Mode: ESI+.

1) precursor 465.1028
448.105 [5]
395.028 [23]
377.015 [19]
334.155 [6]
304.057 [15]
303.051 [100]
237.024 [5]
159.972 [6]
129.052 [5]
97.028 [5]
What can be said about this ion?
The ion is C21H21O12+. A better scan would help confirm this. Eluted at 1.6 min.

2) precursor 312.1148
264.147 [25]
222.110 [16]
221.106 [100] (C15H13N2+)
219.095 [8] (C12H15N2S+)
205.040 [7]
198.036 [14] (C12H8NS+)
196.072 [7]
195.092 [18] (C13H11N2+)
194.089 [6]
174.055 [7]
Identity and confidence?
Tentatively 6-piperazin-1-ylbenzo[b][1,4]benzothiazepine 11-oxide, O=S1c2ccccc2N=C(N2CCNCC2)c2ccccc21 (C17H17N3OS, [M+H]+). A better scan would help confirm this. Estimated probability 0.62. Eluted at 1.9 min.
Ranked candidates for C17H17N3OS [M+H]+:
0.62 6-piperazin-1-ylbenzo[b][1,4]benzothiazepine 11-oxide, O=S1c2ccccc2N=C(N2CCNCC2)c2ccccc21
0.38 other

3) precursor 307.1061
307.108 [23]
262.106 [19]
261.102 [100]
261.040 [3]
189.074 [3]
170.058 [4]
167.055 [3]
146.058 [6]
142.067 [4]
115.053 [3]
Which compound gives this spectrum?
Candidate ion formulas, none certain: C18H15N2O3+, score 0.77. If right, neutral C18H14N2O3, [M+H]+. Eluted at 2.1 min.

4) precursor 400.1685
400.171 [6] (C21H26N3O3S+ precursor)
352.201 [9] (C21H26N3O2+)
339.219 [7]
269.072 [8]
247.929 [5]
247.124 [15]
222.110 [16]
221.107 [100] (C15H13N2+)
133.967 [13]
115.962 [10]
Which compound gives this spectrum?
Likely Quetiapine Sulfoxide, [O-][S+]1c2ccccc2N=C(N2CCN(CCOCCO)CC2)c2ccccc21 (C21H25N3O3S, [M+H]+). A better scan would help confirm this. Estimated probability 0.72. Eluted at 2.1 min.
Ranked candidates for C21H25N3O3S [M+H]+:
0.72 Quetiapine Sulfoxide, [O-][S+]1c2ccccc2N=C(N2CCN(CCOCCO)CC2)c2ccccc21
0.06 [O-][N+]1(CCOCCO)CCN(C2=Nc3ccccc3Sc3ccccc32)CC1
0.22 other

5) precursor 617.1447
617.149 [100] (C27H30NaO15+ precursor)
558.023 [9]
540.009 [31]
477.994 [11]
476.000 [11]
339.221 [9]
331.101 [68]
309.039 [16] (C17H9O6+)
308.025 [21]
287.053 [22]
Best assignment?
Tentatively kaempferol-3-O-rutinoside, CC1OC(OCC2OC(Oc3c(-c4ccc(O)cc4)oc4cc(O)cc(O)c4c3=O)C(O)C(O)C2O)C(O)C(O)C1O or a related isomer (C27H30O15, [M+Na]+). A better scan would help confirm this. Estimated probability 0.54. Eluted at 2.1 min.
Ranked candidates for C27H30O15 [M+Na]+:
0.54 kaempferol-3-O-rutinoside, CC1OC(OCC2OC(Oc3c(-c4ccc(O)cc4)oc4cc(O)cc(O)c4c3=O)C(O)C(O)C2O)C(O)C(O)C1O
0.03 kaempfenol-3-rham(4)-gluc, CC1OC(OC2C(CO)OC(Oc3c(-c4ccc(O)cc4)oc4cc(O)cc(O)c4c3=O)C(O)C2O)C(O)C(O)C1O
0.03 CC1OC(OC2C(Oc3c(-c4ccc(O)c(O)c4)oc4cccc(O)c4c3=O)OC(CO)C(O)C2O)C(O)C(O)C1O
0.03 Datiscetin-3-O-rutinoside, CC1OC(OCC2OC(Oc3c(-c4ccccc4O)oc4cc(O)cc(O)c4c3=O)C(O)C(O)C2O)C(O)C(O)C1O
0.37 other

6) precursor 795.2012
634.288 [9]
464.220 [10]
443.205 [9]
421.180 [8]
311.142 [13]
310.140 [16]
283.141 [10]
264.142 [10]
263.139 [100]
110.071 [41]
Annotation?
Fragments with one fitting formula: 110.071 C5H8N3+. Eluted at 2.2 min.

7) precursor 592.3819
576.388 [11]
575.378 [27] (C33H53NO7+•)
574.371 [60] (C33H52NO7+)
574.303 [5]
337.169 [4]
288.057 [5]
287.053 [100] (C15H11O6+)
271.178 [4]
253.199 [4]
112.074 [5] (C6H10NO+)
Identity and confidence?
Best ion formula, uncertain: C33H54NO8+. Estimated probability 0.76. Eluted at 2.2 min.
Ranked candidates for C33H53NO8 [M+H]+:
0.11 Edpetiline, CC1CCC2N(C1)CC1C3CC4C(CC(=O)C5CC(OC6OC(CO)C(O)C(O)C6O)CCC54C)C3CCC1C2(C)O
0.10 CC1CNC2C(C)C3C(CC4C5CC=C6CC(OC7OC(CO)C(O)C(O)C7O)CCC6(C)C5CCC43C)OC2(O)C1 (in silico)
0.79 other

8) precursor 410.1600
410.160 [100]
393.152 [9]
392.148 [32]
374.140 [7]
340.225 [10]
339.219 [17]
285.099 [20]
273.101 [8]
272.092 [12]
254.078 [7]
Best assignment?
Best ion formula, uncertain: C23H24NO6+. A better scan would help confirm this. Eluted at 2.2 min.

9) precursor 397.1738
352.174 [25]
351.171 [100] (C21H23N2O3+)
339.221 [6]
337.203 [6]
191.089 [22]
190.086 [93] (C11H12NO2+)
164.070 [16] (C9H10NO2+)
131.074 [9]
118.066 [26] (C8H8N+)
115.959 [8]
Which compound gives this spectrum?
Tentatively Benazeprilat, O=C(O)CN1C(=O)C(NC(CCc2ccccc2)C(=O)O)CCc2ccccc21 or a related isomer (C22H24N2O5, [M+H]+). A better scan would help confirm this. Estimated probability 0.52. Eluted at 2.3 min.
Ranked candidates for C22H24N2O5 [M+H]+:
0.52 Benazeprilat, O=C(O)CN1C(=O)C(NC(CCc2ccccc2)C(=O)O)CCc2ccccc21
0.48 other

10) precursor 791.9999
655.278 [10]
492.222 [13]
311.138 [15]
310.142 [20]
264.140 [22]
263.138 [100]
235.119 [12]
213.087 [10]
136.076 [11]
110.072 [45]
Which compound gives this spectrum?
Fragments with one fitting formula: 136.076 C8H10NO+. Eluted at 2.3 min.

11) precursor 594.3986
578.394 [8]
577.393 [40]
576.388 [100] (C33H54NO7+)
435.272 [2]
273.221 [1]
256.214 [1]
255.211 [5] (C19H27+)
161.134 [1]
124.111 [2]
112.076 [10] (C6H10NO+)
Identity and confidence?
Best ion formula, uncertain: C33H56NO8+. Estimated probability 0.77. Eluted at 2.3 min.

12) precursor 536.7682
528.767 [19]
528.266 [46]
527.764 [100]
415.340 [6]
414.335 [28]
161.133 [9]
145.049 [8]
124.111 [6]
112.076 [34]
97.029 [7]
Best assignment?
Fragments with one fitting formula: 161.133 C12H17+, 124.111 C8H14N+, 112.076 C6H10NO+. Eluted at 2.3 min.

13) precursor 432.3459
416.343 [3]
415.338 [28]
414.337 [100] (C27H44NO2+)
273.221 [21] (C19H29O+)
273.077 [4]
255.215 [10]
163.111 [4]
161.131 [8]
149.096 [3]
112.075 [22] (C6H10NO+)
Which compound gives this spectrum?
Best ion formula, uncertain: C27H46NO3+. This ion alone may not settle the call. Estimated probability 0.82. Eluted at 2.3 min.

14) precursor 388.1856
388.188 [50] (C20H26N3O5+ precursor)
371.163 [9]
353.149 [15] (C20H21N2O4+)
192.073 [16]
191.069 [100] (C11H11O3+)
190.089 [7]
179.069 [10]
145.065 [7] (C10H9O+)
133.065 [41] (C9H9O+)
107.046 [9]
What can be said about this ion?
C20H26N3O5+; most likely C20H25N3O5 as [M+H]+. No structure assigned. Estimated probability 0.81. Eluted at 2.3 min.

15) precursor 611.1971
577.389 [9]
576.389 [32]
435.278 [11]
304.089 [21]
303.086 [100] (C16H15O6+)
255.210 [12] (C19H27+)
195.031 [9]
179.028 [8]
177.055 [18] (C10H9O3+)
153.019 [16] (C7H5O4+)
Best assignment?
Likely Neohesperidin, COc1ccc(C2CC(=O)c3c(O)cc(OC4OC(CO)C(O)C(O)C4OC4OC(C)C(O)C(O)C4O)cc3O2)cc1O or a close isomer (C28H34O15, [M+H]+). A better scan would help confirm this. Estimated probability 0.88. Eluted at 2.3 min.
Ranked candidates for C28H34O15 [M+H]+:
0.30 Hesperidin, COc1ccc(C2CC(=O)c3c(O)cc(OC4OC(COC5OC(C)C(O)C(O)C5O)C(O)C(O)C4O)cc3O2)cc1O
0.12 Neohesperidin, COc1ccc(C2CC(=O)c3c(O)cc(OC4OC(CO)C(O)C(O)C4OC4OC(C)C(O)C(O)C4O)cc3O2)cc1O
0.58 other

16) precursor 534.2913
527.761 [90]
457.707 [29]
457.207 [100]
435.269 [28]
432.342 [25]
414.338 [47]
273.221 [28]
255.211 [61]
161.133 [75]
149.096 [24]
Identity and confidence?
Fragments with one fitting formula: 161.133 C12H17+. Eluted at 2.4 min.

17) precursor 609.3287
609.326 [50] (C33H45N4O7+ precursor)
592.391 [23]
463.078 [10]
371.191 [16] (C16H27N4O6+)
302.072 [11]
301.071 [30]
293.188 [19] (C21H25O+)
255.212 [13]
223.112 [11] (C16H15O+)
222.114 [100] (C15H14N2+•)
Annotation?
Best ion formula, uncertain: C33H45N4O7+. Estimated probability 0.54. Eluted at 2.4 min.

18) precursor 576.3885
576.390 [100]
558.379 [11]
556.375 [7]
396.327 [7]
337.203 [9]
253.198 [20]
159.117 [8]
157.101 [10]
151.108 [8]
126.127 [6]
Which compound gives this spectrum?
Best ion formula, uncertain: C33H54NO7+. Eluted at 2.6 min.

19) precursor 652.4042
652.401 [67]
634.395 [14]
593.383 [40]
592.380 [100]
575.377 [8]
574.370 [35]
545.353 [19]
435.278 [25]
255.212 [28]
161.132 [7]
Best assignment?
Precursor loses H2O to 634.395. Fragments with one fitting formula: 161.132 C12H17+. Eluted at 2.6 min.

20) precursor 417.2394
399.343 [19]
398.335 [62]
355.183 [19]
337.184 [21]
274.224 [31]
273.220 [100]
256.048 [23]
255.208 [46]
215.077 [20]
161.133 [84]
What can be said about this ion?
Best ion formula, uncertain: C26H34NaO3+. Eluted at 2.6 min.

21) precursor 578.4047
578.404 [100] (C33H56NO7+ precursor)
561.397 [3]
560.393 [11] (C33H54NO6+)
435.273 [5] (C25H39O6+)
273.220 [3] (C19H29O+)
256.214 [5]
255.209 [22] (C19H27+)
161.132 [8] (C12H17+)
147.116 [3] (C11H15+)
114.089 [2]
Identity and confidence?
Likely CC1CCC2(NC1)OC1CC3C4CCC5CC(OC6OC(CO)C(O)C(O)C6O)CCC5(C)C4CCC3(C)C1C2C or a close isomer (C33H55NO7, [M+H]+). Estimated probability 0.70. Eluted at 2.6 min.
Ranked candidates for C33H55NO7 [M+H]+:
0.70 CC1CCC2(NC1)OC1CC3C4CCC5CC(OC6OC(CO)C(O)C(O)C6O)CCC5(C)C4CCC3(C)C1C2C
0.30 other

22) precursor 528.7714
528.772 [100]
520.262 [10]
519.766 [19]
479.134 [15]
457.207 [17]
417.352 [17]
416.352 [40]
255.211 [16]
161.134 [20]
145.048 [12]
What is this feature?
Not annotated. Eluted at 2.6 min.

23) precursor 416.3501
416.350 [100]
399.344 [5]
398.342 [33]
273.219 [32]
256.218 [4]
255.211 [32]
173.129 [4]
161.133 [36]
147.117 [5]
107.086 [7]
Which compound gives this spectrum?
The ion is C27H46NO2+. A better scan would help confirm this. Eluted at 2.7 min.

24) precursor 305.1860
245.162 [18]
232.137 [8]
181.102 [17]
180.102 [100] (C10H14NO2+)
173.068 [7]
162.091 [9] (C10H12NO+)
138.087 [14]
124.078 [11]
120.080 [15] (C8H10N+)
108.082 [17]
What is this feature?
C17H25N2O3+; most likely C17H24N2O3 as [M+H]+. No structure assigned. A better scan would help confirm this. Estimated probability 0.71. Eluted at 2.7 min.

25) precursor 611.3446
611.339 [100] (C33H47N4O7+ precursor)
487.267 [22] (C28H39O7+)
486.258 [60] (C26H36N3O6+)
471.268 [47]
470.266 [85]
349.185 [7] (C17H25N4O4+)
346.179 [9] (C23H24NO2+)
345.181 [92] (C19H25N2O4+)
142.087 [10]
89.062 [8]
What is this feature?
Best ion formula, uncertain: C33H47N4O7+. Estimated probability 0.64. Eluted at 2.7 min.

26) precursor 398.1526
398.148 [9]
280.098 [9]
279.094 [28] (C17H15N2S+)
254.082 [11]
253.078 [100] (C15H13N2S+)
247.122 [7] (C17H15N2+)
221.107 [41] (C15H13N2+)
210.038 [17]
172.097 [6] (C8H14NO3+)
133.971 [7]
Identity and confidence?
Likely O=C(O)COCCN1CCN(C2=Nc3ccccc3Sc3ccccc32)CC1 (C21H23N3O3S, [M+H]+). Likely class: Benzothiazepines. Estimated probability 0.72. Eluted at 2.9 min.
Ranked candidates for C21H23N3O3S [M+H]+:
0.72 O=C(O)COCCN1CCN(C2=Nc3ccccc3Sc3ccccc32)CC1
0.28 other

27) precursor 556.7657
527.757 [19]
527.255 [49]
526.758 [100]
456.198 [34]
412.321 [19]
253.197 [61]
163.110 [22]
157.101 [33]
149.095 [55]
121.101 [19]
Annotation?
Fragments with one fitting formula: 157.101 C12H13+, 121.101 C9H13+. Eluted at 3.0 min.

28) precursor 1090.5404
1090.542 [90] (C52H84NO23+ precursor)
1032.526 [14]
1031.520 [50]
1030.521 [100] (C50H80NO21+)
412.322 [6] (C27H42NO2+)
365.280 [5]
271.206 [7] (C19H27O+)
253.195 [15] (C19H25+)
163.061 [7] (C6H11O5+)
145.049 [8] (C6H9O4+)
Which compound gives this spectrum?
C52H84NO23+; most likely C52H83NO23 as [M+H]+. No structure assigned. Estimated probability 0.82. Eluted at 3.0 min.
Ranked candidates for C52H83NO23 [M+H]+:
0.20 CC(=O)OC1CC(C)CNC12OC1CC3C4CC=C5CC(OC6OC(CO)C(OC7OC(CO)C(O)C(OC8OCC(O)C(O)C8O)C7OC7OC(CO)C(O)C(O)C7O)C(O)C6O)CCC5(C)C4CCC3(C)C1C2C (in silico)
0.80 other

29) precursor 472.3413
472.336 [23] (C29H46NO4+ precursor)
470.264 [30]
414.338 [24] (C27H44NO2+)
413.327 [29] (C27H43NO2+•)
412.319 [100] (C27H42NO2+)
383.292 [28] (C26H39O2+)
345.181 [95]
271.205 [73] (C19H27O+)
253.195 [73] (C19H25+)
149.096 [26] (C10H13O+)
What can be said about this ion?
Best ion formula, uncertain: C29H46NO4+. Estimated probability 0.54. Eluted at 3.0 min.

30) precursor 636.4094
636.410 [36] (C35H58NO9+ precursor)
634.391 [16]
577.390 [41]
576.388 [100] (C33H54NO7+)
574.376 [40]
547.362 [19] (C32H51O7+)
435.275 [34] (C25H39O6+)
255.210 [59] (C19H27+)
253.194 [21] (C19H25+)
149.096 [19] (C10H13O+)
Which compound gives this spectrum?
C35H58NO9+; most likely C35H57NO9 as [M+H]+. No structure assigned. Estimated probability 0.89. Eluted at 3.0 min.
Ranked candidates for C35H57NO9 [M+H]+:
0.09 CC(=O)OC1CC(C)CNC12OC1CC3C4CCC5CC(OC6OC(CO)C(O)C(O)C6O)CCC5(C)C4CCC3(C)C1C2C (in silico)
0.06 CC(=O)OC1CC2C3CC=C4CC(OC5OC(CO)C(O)C(O)C5O)CCC4(C)C3CCC2(C)C1C(C)(O)C1CCC(C)CN1 (in silico)
0.85 other

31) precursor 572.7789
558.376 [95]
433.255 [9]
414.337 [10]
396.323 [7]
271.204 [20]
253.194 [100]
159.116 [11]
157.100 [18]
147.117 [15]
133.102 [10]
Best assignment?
Fragments with one fitting formula: 159.116 C12H15+, 157.100 C12H13+, 147.117 C11H15+. Eluted at 3.0 min.

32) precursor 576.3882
576.388 [100] (C33H54NO7+ precursor)
559.381 [4]
558.378 [10] (C33H52NO6+)
271.205 [3] (C19H27O+)
254.198 [2]
253.195 [11] (C19H25+)
157.101 [3] (C12H13+)
147.117 [1] (C11H15+)
126.128 [1] (C8H16N+)
114.091 [1] (C6H12NO+)
What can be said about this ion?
Tentatively 3beta-{O-glucopyranosyloxy}-22alphaN-spirosol-5-ene, CC1CCC2(NC1)OC1CC3C4CC=C5CC(OC6OC(CO)C(O)C(O)C6O)CCC5(C)C4CCC3(C)C1C2C or a related isomer (C33H53NO7, [M+H]+). Estimated probability 0.57. Eluted at 3.0 min.
Ranked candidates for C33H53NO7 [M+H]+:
0.57 3beta-{O-glucopyranosyloxy}-22alphaN-spirosol-5-ene, CC1CCC2(NC1)OC1CC3C4CC=C5CC(OC6OC(CO)C(O)C(O)C6O)CCC5(C)C4CCC3(C)C1C2C
0.43 other

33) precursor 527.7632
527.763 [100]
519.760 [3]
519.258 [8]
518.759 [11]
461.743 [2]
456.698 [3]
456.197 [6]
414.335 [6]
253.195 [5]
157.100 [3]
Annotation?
Fragments with one fitting formula: 157.100 C12H13+. Eluted at 3.0 min.

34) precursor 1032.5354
1032.536 [100] (C50H82NO21+ precursor)
576.390 [4] (C33H54NO7+)
415.340 [3]
414.336 [12] (C27H44NO2+)
397.329 [2]
396.325 [6] (C27H42NO+)
271.205 [2] (C19H27O+)
253.195 [3] (C19H25+)
163.059 [2] (C6H11O5+)
145.050 [2] (C6H9O4+)
Best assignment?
Tentatively CC1CC(O)C2C(C)C3C(CC4C5CC=C6CC(OC7OC(CO)C(OC8OC(CO)C(O)C(OC9OCC(O)C(O)C9O)C8OC8OC(CO)C(O)C(O)C8O)C(O)C7O)CCC6(C)C5CCC43C)N2C1 or a related isomer (C50H81NO21, [M+H]+). Likely class: Steroids and steroid derivatives. Estimated probability 0.52. Eluted at 3.0 min.
Ranked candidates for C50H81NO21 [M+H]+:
0.29 Dehydrotomatine, CC1CCC2(NC1)OC1CC3C4CC=C5CC(OC6OC(CO)C(OC7OC(CO)C(O)C(OC8OCC(O)C(O)C8O)C7OC7OC(CO)C(O)C(O)C7O)C(O)C6O)CCC5(C)C4CCC3(C)C1C2C
0.09 CC1CCC2(C)C(=NC1)OC1CC3C4CCC5CC(OC6OC(CO)C(OC7OC(CO)C(O)C(OC8OCC(O)C(O)C8O)C7OC7OC(CO)C(O)C(O)C7O)C(O)C6O)CCC5(C)C4CCC3(C)C12
0.06 CC1CC(O)C2C(C)C3C(CC4C5CC=C6CC(OC7OC(CO)C(OC8OC(CO)C(O)C(OC9OCC(O)C(O)C9O)C8OC8OC(CO)C(O)C(O)C8O)C(O)C7O)CCC6(C)C5CCC43C)N2C1
0.56 other

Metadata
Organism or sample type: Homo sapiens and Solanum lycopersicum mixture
Instrument: maXis
Serum percent: 25
Material: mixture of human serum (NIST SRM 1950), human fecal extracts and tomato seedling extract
Extract: 70/30 methanol/water, SPE Oasis HLB
Project: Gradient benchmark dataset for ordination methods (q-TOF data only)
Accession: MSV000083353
